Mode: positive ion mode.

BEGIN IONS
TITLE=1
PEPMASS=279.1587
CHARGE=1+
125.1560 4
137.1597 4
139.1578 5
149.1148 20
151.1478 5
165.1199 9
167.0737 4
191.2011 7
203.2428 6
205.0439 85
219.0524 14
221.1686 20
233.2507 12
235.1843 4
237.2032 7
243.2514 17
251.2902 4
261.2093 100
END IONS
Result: The ion is C16H23O4+. A better scan would help confirm this. Some main peaks are unassigned, so the spectrum may be mixed. RT = 175 s

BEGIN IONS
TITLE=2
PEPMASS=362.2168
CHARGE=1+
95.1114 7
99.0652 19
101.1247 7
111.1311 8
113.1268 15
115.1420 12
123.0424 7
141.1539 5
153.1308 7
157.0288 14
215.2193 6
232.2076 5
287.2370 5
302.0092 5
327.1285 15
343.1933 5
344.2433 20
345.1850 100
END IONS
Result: The ion is C17H32NO7+. A better scan would help confirm this. RT = 179 s

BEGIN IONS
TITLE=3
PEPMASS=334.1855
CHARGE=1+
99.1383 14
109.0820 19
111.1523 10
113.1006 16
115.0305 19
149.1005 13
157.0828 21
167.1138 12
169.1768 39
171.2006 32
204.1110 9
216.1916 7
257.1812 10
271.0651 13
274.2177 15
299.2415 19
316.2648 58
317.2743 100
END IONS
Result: Best ion formula, uncertain: C15H28NO7+. A better scan would help confirm this. Some main peaks are unassigned, so the spectrum may be mixed. RT = 180 s

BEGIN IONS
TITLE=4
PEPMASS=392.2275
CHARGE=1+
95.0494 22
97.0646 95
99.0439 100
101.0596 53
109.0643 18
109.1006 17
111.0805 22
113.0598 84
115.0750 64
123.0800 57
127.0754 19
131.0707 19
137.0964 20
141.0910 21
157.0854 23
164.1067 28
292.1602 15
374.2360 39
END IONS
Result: Best ion formula, uncertain: C18H34NO8+. Confidence 0.64. RT = 180 s.
Assigned peaks: m/z 95.0494 C6H7O+; m/z 97.0646 C6H9O+; m/z 99.0439 C5H7O2+; m/z 101.0596 C5H9O2+; m/z 109.0643 C7H9O+; m/z 109.1006 C8H13+; m/z 111.0805 C7H11O+; m/z 113.0598 C6H9O2+; m/z 115.0750 C6H11O2+; m/z 123.0800 C8H11O+; m/z 127.0754 C7H11O2+; m/z 131.0707 C6H11O3+; m/z 137.0964 C9H13O+; m/z 141.0910 C8H13O2+; m/z 157.0854 C8H13O3+; m/z 164.1067 C10H14NO+

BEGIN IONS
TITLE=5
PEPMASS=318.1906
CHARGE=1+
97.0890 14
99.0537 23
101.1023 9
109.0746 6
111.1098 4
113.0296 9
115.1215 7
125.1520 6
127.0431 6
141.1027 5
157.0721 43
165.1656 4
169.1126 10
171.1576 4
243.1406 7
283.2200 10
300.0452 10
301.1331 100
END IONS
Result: The ion is C15H28NO6+. A better scan would help confirm this. Some main peaks are unassigned, so the spectrum may be mixed. RT = 182 s

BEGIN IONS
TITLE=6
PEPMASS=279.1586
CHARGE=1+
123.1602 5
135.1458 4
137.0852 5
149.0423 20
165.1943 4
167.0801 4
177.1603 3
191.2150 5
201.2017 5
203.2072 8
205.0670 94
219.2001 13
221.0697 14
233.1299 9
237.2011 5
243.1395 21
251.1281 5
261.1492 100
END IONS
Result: Likely formula C16H22O4 ([M+H]+, ion C16H23O4+). Some main peaks are unassigned, so the spectrum may be mixed. RT = 183 s

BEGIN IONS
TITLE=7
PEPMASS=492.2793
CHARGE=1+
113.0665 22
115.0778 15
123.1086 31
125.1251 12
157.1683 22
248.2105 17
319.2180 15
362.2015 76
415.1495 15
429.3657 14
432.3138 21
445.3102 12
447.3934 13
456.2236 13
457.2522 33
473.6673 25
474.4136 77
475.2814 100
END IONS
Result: The ion is C23H42NO10+. A better scan would help confirm this. Some main peaks are unassigned, so the spectrum may be mixed. RT = 184 s

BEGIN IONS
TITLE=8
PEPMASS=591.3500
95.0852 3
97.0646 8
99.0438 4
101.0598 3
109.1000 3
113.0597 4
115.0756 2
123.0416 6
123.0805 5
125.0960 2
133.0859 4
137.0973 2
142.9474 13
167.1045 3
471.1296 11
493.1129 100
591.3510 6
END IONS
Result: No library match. Formula: undetermined. By mass alone: 123.0805 C8H11O+, 97.0646 C6H9O+. RT = 187 s

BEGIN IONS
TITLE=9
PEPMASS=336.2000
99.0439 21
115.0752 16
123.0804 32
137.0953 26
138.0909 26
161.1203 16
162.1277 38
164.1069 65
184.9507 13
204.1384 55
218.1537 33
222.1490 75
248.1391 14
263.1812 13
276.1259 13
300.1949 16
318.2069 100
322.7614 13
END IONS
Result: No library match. Formula: undetermined. By mass alone: 164.1069 C10H14NO+, 162.1277 C11H16N+, 123.0804 C8H11O+, 115.0752 C6H11O2+, 99.0439 C5H7O2+. RT = 188 s

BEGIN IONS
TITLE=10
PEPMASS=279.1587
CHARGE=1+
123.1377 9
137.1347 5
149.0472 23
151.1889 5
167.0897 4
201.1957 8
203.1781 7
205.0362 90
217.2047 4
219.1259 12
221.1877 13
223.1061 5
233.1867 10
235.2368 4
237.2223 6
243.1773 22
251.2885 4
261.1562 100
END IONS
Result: The ion is C16H23O4+. A better scan would help confirm this. Some main peaks are unassigned, so the spectrum may be mixed. RT = 193 s

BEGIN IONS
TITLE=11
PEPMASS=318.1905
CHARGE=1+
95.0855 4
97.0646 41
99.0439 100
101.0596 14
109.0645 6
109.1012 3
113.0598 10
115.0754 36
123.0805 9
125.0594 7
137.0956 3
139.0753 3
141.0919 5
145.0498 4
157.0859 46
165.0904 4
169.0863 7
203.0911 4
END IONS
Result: Likely formula C15H24O6 ([M+NH4]+, ion C15H28NO6+). Confidence 0.88. RT = 194 s.
Structure candidates for C15H24O6 [M+NH4]+, most likely first: CC=COC1C(C2COC(C)(C)O2)OC2OC(C)(C)OC21: 11%; not listed: 89%
Assigned peaks: m/z 97.0646 C6H9O+; m/z 99.0439 C5H7O2+; m/z 101.0596 C5H9O2+; m/z 109.0645 C7H9O+; m/z 113.0598 C6H9O2+; m/z 115.0754 C6H11O2+; m/z 123.0805 C8H11O+; m/z 125.0594 C7H9O2+; m/z 141.0919 C8H13O2+; m/z 145.0498 C6H9O4+; m/z 157.0859 C8H13O3+; m/z 169.0863 C9H13O3+

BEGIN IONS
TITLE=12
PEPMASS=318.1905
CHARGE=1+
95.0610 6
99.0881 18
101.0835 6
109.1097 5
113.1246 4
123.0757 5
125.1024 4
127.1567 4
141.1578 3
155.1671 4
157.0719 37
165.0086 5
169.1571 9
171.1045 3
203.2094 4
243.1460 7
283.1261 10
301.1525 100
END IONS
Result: The ion is C15H28NO6+. A better scan would help confirm this. RT = 195 s

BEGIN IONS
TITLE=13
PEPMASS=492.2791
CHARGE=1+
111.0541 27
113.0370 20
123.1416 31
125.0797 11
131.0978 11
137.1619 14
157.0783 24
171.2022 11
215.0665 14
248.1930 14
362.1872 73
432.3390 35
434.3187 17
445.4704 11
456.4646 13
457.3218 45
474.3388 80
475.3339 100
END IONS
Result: The ion is C23H42NO10+. A better scan would help confirm this. Some main peaks are unassigned, so the spectrum may be mixed. RT = 196 s

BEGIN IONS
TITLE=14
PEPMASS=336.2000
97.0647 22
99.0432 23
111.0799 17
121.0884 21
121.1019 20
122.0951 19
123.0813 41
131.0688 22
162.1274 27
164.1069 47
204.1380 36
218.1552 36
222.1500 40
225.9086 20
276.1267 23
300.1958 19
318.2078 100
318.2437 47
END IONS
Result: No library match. Formula: undetermined. By mass alone: 164.1069 C10H14NO+, 162.1274 C11H16N+, 97.0647 C6H9O+. RT = 196 s

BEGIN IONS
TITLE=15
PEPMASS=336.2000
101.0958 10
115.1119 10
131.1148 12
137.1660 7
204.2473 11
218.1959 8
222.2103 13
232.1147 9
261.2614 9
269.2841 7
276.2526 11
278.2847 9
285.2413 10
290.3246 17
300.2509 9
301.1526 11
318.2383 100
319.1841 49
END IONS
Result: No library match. Formula: undetermined. By mass alone: 115.1119 C7H15O+, 101.0958 C6H13O+. RT = 196 s

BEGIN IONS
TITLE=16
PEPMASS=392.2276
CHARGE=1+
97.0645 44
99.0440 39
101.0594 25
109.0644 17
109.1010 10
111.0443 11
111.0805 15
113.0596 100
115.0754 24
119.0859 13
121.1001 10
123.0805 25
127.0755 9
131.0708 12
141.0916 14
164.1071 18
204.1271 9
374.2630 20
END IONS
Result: Best ion formula, uncertain: C18H34NO8+. Confidence 0.64. RT = 198 s.
Assigned peaks: m/z 97.0645 C6H9O+; m/z 99.0440 C5H7O2+; m/z 101.0594 C5H9O2+; m/z 109.0644 C7H9O+; m/z 109.1010 C8H13+; m/z 111.0443 C6H7O2+; m/z 111.0805 C7H11O+; m/z 113.0596 C6H9O2+; m/z 115.0754 C6H11O2+; m/z 119.0859 C9H11+; m/z 123.0805 C8H11O+; m/z 127.0755 C7H11O2+; m/z 131.0708 C6H11O3+; m/z 141.0916 C8H13O2+; m/z 164.1071 C10H14NO+

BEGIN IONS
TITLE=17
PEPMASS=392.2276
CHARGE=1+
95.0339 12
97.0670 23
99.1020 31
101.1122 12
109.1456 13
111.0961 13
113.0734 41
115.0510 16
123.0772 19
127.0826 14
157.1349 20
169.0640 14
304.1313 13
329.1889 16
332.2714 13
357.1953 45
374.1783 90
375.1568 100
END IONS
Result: Best ion formula, uncertain: C18H34NO8+. A better scan would help confirm this. Some main peaks are unassigned, so the spectrum may be mixed. RT = 199 s

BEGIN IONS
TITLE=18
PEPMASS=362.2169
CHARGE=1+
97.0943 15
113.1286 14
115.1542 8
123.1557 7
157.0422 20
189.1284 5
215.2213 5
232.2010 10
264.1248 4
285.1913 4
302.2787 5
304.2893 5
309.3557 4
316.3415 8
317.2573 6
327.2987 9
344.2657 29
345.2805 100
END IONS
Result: The ion is C17H32NO7+. A better scan would help confirm this. Some main peaks are unassigned, so the spectrum may be mixed. RT = 204 s

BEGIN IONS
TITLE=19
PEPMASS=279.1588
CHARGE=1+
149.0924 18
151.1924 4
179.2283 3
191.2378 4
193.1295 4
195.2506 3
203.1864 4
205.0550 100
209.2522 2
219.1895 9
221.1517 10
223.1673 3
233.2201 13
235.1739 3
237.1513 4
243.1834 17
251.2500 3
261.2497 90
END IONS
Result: The ion is C16H23O4+. A better scan would help confirm this. Some main peaks are unassigned, so the spectrum may be mixed. RT = 207 s

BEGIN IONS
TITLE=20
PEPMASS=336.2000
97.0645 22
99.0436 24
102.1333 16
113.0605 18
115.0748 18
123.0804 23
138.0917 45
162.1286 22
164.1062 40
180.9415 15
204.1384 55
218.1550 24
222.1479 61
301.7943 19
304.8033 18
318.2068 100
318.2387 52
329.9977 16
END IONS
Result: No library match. Formula: undetermined. By mass alone: 138.0917 C8H12NO+, 123.0804 C8H11O+, 97.0645 C6H9O+. RT = 209 s

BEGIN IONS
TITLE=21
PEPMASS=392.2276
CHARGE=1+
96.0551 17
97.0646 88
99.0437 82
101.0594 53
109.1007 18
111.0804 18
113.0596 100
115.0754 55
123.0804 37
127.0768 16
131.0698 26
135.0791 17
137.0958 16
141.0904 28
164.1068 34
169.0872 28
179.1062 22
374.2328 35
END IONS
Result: Best ion formula, uncertain: C18H34NO8+. Confidence 0.64. RT = 213 s.
Assigned peaks: m/z 97.0646 C6H9O+; m/z 99.0437 C5H7O2+; m/z 101.0594 C5H9O2+; m/z 109.1007 C8H13+; m/z 111.0804 C7H11O+; m/z 113.0596 C6H9O2+; m/z 115.0754 C6H11O2+; m/z 123.0804 C8H11O+; m/z 131.0698 C6H11O3+; m/z 137.0958 C9H13O+; m/z 141.0904 C8H13O2+; m/z 164.1068 C10H14NO+; m/z 179.1062 C11H15O2+

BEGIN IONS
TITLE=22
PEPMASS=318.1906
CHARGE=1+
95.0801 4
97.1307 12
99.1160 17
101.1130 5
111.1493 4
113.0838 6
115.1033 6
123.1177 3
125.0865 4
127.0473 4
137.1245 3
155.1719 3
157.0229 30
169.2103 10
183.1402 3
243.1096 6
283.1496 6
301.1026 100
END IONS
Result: The ion is C15H28NO6+. A better scan would help confirm this. Some main peaks are unassigned, so the spectrum may be mixed. RT = 220 s

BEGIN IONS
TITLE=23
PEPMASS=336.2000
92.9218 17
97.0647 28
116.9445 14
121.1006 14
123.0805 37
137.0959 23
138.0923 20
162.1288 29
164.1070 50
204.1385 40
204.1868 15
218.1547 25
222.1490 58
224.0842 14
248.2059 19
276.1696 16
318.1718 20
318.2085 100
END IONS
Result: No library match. Formula: undetermined. By mass alone: 164.1070 C10H14NO+, 137.0959 C9H13O+, 123.0805 C8H11O+, 121.1006 C9H13+, 97.0647 C6H9O+. RT = 221 s

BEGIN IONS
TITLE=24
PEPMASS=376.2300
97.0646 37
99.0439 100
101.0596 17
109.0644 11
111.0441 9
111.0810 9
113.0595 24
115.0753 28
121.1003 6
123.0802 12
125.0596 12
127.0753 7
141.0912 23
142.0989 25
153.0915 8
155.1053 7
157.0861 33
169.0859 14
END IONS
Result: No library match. Candidate ion formulas, none certain: C16H35NNaO7+ (score 0.82, explains 94%). Top candidate: [M+Na]+ of C16H35NO7. If C16H35NNaO7+: assigned ions: 169.0859 C9H13O3+, 157.0861 C8H13O3+, 153.0915 C9H13O2+, 141.0912 C8H13O2+, 127.0753 C7H11O2+, 125.0596 C7H9O2+, 123.0802 C8H11O+, 121.1003 C9H13+, 115.0753 C6H11O2+, 113.0595 C6H9O2+, 111.0810 C7H11O+, 111.0441 C6H7O2+, 109.0644 C7H9O+, 101.0596 C5H9O2+, 99.0439 C5H7O2+, 97.0646 C6H9O+. RT = 222 s

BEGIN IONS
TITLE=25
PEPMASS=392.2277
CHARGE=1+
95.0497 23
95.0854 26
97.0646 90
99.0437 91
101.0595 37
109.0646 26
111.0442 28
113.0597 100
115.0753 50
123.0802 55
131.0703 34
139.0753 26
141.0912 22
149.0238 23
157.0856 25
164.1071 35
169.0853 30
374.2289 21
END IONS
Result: Best ion formula, uncertain: C18H34NO8+. Confidence 0.64. RT = 224 s.
Assigned peaks: m/z 95.0497 C6H7O+; m/z 95.0854 C7H11+; m/z 97.0646 C6H9O+; m/z 99.0437 C5H7O2+; m/z 101.0595 C5H9O2+; m/z 109.0646 C7H9O+; m/z 111.0442 C6H7O2+; m/z 113.0597 C6H9O2+; m/z 115.0753 C6H11O2+; m/z 123.0802 C8H11O+; m/z 131.0703 C6H11O3+; m/z 139.0753 C8H11O2+; m/z 141.0912 C8H13O2+; m/z 149.0238 C8H5O3+; m/z 157.0856 C8H13O3+; m/z 164.1071 C10H14NO+; m/z 169.0853 C9H13O3+

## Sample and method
Species: Homo sapiens
MS platform: LTQ Orbitrap Velos
Extract: chloroform/methanol lipid phase (MPLEx)
Method: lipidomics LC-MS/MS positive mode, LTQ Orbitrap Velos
Treatment: mock infection (no virus)
Material: hepatocarcinoma cell line cells
Time: 0 h
Project: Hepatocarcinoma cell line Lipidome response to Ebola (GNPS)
Tags: omics, lipidomics, Ebola
